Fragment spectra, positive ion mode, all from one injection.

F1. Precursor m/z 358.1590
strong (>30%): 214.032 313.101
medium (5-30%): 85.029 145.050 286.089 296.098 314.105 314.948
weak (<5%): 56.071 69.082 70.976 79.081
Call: Losses from the precursor: C2H7N to 313.101. Fragments with one fitting formula: 145.050 C6H9O4+, 85.029 C4H5O2+. Tentative formulas, best first: C19H24N3O2S+ 0.32. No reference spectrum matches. Observed at 232 s.

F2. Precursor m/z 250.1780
strong (>30%): 59.050 [C3H7O+ loss of C10H18NNaO] 250.178 [C13H25NNaO2+ (precursor)]
medium (5-30%): 80.948 91.892 95.022 217.975
Call: Tentative composition C13H25NNaO2+. Estimated probability 0.51. Observed at 233 s.
Possible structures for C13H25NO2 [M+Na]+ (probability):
- 10% Cyprodenate, CN(C)CCOC(=O)CCC1CCCCC1
- 90% none of these

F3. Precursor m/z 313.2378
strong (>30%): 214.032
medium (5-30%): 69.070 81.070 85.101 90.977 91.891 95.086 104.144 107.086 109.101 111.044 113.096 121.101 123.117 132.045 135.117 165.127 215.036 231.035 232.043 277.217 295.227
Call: Tentative composition C18H33O4+. Much of the strong signal is not assigned to this ion. Observed at 238 s.

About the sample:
Species: Homo sapiens
Acquired on: Q Exactive
Study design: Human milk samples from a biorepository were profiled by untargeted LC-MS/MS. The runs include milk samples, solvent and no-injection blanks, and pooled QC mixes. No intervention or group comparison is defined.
Material: human milk
Tags: Human milk, Breastmilk
